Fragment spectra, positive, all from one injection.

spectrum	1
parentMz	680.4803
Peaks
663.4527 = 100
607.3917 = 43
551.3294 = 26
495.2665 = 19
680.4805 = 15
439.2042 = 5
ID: [M+NH4]+ of C42H63O4P, probably Tris(2,4-di-tert-butylphenyl)phosphate, CC(C)(C)c1ccc(OP(=O)(Oc2ccc(C(C)(C)C)cc2C(C)(C)C)Oc2ccc(C(C)(C)C)cc2C(C)(C)C)c(C(C)(C)C)c1. Eluted at 7.6 min.
Candidates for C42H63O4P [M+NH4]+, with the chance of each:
Tris(2,4-di-tert-butylphenyl)phosphate, CC(C)(C)c1ccc(OP(=O)(Oc2ccc(C(C)(C)C)cc2C(C)(C)C)Oc2ccc(C(C)(C)C)cc2C(C)(C)C)c(C(C)(C)C)c1 0.73
tris(3,5-ditert-butylphenyl) phosphate, CC(C)(C)c1cc(OP(=O)(Oc2cc(C(C)(C)C)cc(C(C)(C)C)c2)Oc2cc(C(C)(C)C)cc(C(C)(C)C)c2)cc(C(C)(C)C)c1 0.04
not listed 0.23
Assigned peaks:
439.2042 C26H32O4P+
495.2665 C30H40O4P+
551.3294 C34H48O4P+
607.3917 C38H56O4P+ (C4H11N lost)
663.4527 C42H64O4P+ (NH3 lost)
680.4805 C42H67NO4P+ (precursor)

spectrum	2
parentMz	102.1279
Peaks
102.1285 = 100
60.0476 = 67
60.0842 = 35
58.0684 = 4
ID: Tentative composition C6H16N+. Eluted at 7.9 min.

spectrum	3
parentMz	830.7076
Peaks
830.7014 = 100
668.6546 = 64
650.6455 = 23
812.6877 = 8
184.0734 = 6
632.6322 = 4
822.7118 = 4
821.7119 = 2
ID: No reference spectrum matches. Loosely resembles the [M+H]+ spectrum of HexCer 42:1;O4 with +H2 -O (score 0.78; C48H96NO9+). Formula: undetermined. Losses from the precursor: C6H10O5 to 668.6546, C6H12O6 to 650.6455. Eluted at 8.2 min.

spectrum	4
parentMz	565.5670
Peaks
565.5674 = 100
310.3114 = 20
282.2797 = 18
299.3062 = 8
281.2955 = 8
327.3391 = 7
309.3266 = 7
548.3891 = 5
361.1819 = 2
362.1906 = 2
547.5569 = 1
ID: [M+H]+ of C36H72N2O2; probably N-[2-(hexadecanoylamino)ethyl]octadecanamide, CCCCCCCCCCCCCCCCCC(=O)NCCNC(=O)CCCCCCCCCCCCCCC or a near isomer. Eluted at 7.7 min.
Candidates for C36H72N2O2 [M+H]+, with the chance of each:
N-[2-(hexadecanoylamino)ethyl]octadecanamide, CCCCCCCCCCCCCCCCCC(=O)NCCNC(=O)CCCCCCCCCCCCCCC 0.72
not listed 0.28
Assigned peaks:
281.2955 C18H37N2+
282.2797 C18H36NO+
299.3062 C18H39N2O+
309.3266 C20H41N2+
310.3114 C20H40NO+
327.3391 C20H43N2O+
547.5569 C36H71N2O+ (H2O lost)
565.5674 C36H73N2O2+ (precursor)

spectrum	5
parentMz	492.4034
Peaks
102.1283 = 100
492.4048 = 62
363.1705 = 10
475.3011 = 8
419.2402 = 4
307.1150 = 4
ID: Tentative composition C28H55NNaO4+. This ion alone may not settle the call. Eluted at 7.8 min.
Assigned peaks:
102.1283 C6H16N+
492.4048 C28H55NNaO4+ (precursor)

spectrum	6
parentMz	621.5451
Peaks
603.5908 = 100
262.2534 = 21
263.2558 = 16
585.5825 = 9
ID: Tentative composition C39H73O5+. Much of the strong signal is not assigned to this ion. Eluted at 8.1 min.

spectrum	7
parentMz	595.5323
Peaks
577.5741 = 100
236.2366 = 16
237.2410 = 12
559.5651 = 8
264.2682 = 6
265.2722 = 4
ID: Tentative composition C37H71O5+. Much of the strong signal is not assigned to this ion. Eluted at 8.0 min.

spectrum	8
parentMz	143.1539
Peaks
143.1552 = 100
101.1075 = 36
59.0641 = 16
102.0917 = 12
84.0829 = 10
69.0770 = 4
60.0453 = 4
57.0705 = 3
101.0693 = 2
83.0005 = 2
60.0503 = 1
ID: C8H19N2+; most likely C8H18N2 as [M+H]+. No structure assigned. Eluted at 7.6 min.

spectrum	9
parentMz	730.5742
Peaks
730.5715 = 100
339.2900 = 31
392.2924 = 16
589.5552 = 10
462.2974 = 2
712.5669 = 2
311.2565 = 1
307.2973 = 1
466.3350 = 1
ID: Tentatively the lipid PE O-36:2 (C41H80NO7P, [M+H]+). Eluted at 7.7 min.
Assigned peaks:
339.2900 C21H39O3+
392.2924 C20H43NO4P+
462.2974 C23H45NO6P+
589.5552 C39H73O3+
712.5669 C41H79NO6P+ (H2O lost)
730.5715 C41H81NO7P+ (precursor)

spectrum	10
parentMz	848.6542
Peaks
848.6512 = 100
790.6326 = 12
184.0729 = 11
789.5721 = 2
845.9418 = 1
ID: Tentative composition C50H91NO7P+. Eluted at 7.6 min.

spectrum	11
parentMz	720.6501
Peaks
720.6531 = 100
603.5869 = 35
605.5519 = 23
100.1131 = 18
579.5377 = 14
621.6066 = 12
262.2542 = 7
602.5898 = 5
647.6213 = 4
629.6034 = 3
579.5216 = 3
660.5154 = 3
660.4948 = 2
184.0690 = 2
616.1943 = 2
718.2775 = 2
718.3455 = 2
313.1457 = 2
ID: Tentative composition C45H86NO5+. Eluted at 8.1 min.
Candidates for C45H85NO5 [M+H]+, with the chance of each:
CCCCCCCCC=CCCCCCCCC(=O)OCC(COCCN(CC)CC)OC(=O)CCCCCCCC=CCCCCCCCC 0.24
not listed 0.76
Assigned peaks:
100.1131 C6H14N+
262.2542 C18H32N+
579.5377 C37H71O4+
602.5898 C40H76NO2+
603.5869 C44H75+
605.5519 C39H73O4+
720.6531 C45H86NO5+ (precursor)

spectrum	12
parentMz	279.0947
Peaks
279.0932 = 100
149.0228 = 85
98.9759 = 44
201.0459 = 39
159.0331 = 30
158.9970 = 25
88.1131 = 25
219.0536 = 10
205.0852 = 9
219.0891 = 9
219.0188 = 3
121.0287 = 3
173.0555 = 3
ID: Composition C18H16OP+; not identified further. Much of the strong signal is not assigned to this ion. Eluted at 7.8 min.

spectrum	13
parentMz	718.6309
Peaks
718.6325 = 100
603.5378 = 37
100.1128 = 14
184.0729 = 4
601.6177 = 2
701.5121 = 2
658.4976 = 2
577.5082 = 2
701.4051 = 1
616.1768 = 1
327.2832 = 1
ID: Tentative composition C43H85NNaO5+. This ion alone may not settle the call. Eluted at 7.7 min.
Assigned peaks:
100.1128 C6H14N+
718.6325 C43H85NNaO5+ (precursor)

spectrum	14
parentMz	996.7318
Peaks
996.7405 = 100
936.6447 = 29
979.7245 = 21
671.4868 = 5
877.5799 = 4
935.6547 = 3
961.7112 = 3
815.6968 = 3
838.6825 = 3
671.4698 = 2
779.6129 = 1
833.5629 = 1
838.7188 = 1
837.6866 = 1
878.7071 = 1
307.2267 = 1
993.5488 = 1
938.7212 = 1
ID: Composition C54H103NNaO13+; not identified further. This ion alone may not settle the call. Eluted at 8.1 min.

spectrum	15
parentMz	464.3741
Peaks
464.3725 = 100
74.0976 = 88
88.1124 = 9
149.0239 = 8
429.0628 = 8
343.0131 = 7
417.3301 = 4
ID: Tentative composition C28H50NO4+. Eluted at 8.1 min.
Assigned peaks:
74.0976 C4H12N+
88.1124 C5H14N+
149.0239 C8H5O3+
464.3725 C28H50NO4+ (precursor)

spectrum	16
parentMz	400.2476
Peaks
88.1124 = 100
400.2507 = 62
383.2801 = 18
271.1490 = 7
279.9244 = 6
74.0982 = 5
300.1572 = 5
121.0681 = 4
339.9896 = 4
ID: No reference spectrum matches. Candidate ion formulas, none certain: C24H34NO4+ (49% of fragment height). Top candidate: [M+H]+ of C24H33NO4. Assuming C24H34NO4+: fragment formulas: 271.1490 C21H19+, 88.1124 C5H14N+. Eluted at 8.0 min.

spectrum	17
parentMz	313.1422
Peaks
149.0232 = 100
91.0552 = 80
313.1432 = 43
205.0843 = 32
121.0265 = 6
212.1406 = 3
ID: [M+H]+ of C19H20O4; probably Benzyl butyl phthalate, CCCCOC(=O)c1ccccc1C(=O)OCc1ccccc1 or a near isomer. Eluted at 7.8 min.
Candidates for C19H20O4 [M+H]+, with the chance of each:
Benzyl butyl phthalate, CCCCOC(=O)c1ccccc1C(=O)OCc1ccccc1 0.45
not listed 0.55
Assigned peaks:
91.0552 C7H7+
149.0232 C8H5O3+
313.1432 C19H21O4+ (precursor)

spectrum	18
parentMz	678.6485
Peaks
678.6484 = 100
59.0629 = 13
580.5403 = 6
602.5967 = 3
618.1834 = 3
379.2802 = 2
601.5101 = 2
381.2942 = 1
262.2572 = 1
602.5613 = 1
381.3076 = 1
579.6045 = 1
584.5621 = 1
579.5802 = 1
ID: Reads as inorganic or metal-containing ion. A better scan would help confirm this. Eluted at 8.0 min.

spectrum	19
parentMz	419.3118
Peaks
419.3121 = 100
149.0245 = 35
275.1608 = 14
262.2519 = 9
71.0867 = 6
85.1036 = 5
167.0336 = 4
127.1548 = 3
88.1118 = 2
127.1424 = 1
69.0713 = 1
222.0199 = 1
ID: Tentative composition C24H44NaO4+. A better scan would help confirm this. Eluted at 7.5 min.

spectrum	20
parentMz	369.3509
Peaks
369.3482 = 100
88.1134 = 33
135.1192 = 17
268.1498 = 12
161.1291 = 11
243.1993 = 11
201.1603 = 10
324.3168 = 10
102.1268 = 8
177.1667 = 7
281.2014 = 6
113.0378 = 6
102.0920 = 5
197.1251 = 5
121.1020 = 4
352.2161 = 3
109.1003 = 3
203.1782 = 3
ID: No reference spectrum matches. Formula: undetermined. By mass alone: 121.1020 C9H13+, 102.0920 C5H12NO+, 88.1134 C5H14N+. Eluted at 7.9 min.

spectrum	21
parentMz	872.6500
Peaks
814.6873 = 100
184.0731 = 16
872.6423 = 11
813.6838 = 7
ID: Tentative composition C50H92NNaO7P+. Much of the strong signal is not assigned to this ion. Eluted at 7.6 min.

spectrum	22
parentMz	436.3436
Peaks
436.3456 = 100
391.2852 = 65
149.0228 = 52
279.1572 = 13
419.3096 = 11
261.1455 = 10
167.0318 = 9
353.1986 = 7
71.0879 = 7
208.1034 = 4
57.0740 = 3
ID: C26H46NO4+; most likely C26H42O4 as [M+NH4]+. No structure assigned. A better scan would help confirm this. Eluted at 7.9 min.
Assigned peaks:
149.0228 C8H5O3+
391.2852 C24H39O4+ (C2H7N lost)
436.3456 C26H46NO4+ (precursor)

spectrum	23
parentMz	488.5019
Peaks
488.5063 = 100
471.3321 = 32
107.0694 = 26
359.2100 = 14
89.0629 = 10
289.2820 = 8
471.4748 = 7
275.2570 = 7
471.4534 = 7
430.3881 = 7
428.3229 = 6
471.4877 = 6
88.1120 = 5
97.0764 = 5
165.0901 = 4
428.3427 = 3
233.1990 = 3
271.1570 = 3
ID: Tentative composition C30H66NO3+. A better scan would help confirm this. Eluted at 8.1 min.

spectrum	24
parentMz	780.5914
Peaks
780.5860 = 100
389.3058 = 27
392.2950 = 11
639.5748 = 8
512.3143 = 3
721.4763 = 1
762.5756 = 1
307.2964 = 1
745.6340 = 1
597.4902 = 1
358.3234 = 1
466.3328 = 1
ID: Tentatively the lipid PE O-40:5 (C45H82NO7P, [M+H]+). Eluted at 7.6 min.
Assigned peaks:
389.3058 C25H41O3+
512.3143 C27H47NO6P+
639.5748 C43H75O3+
780.5860 C45H83NO7P+ (precursor)

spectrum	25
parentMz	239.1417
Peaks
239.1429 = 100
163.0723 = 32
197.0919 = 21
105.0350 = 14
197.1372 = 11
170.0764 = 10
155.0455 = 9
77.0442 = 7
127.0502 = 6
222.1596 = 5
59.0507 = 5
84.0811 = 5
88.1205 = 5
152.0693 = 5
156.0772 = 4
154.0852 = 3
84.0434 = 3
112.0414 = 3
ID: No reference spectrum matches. Formula: undetermined. Eluted at 8.1 min.

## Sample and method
Source: Homo sapiens
Run details: method: reversed-phase LC-MS, positive mode, QTOF; treatment: rest; material: plasma; clinical group: healthy control
Title: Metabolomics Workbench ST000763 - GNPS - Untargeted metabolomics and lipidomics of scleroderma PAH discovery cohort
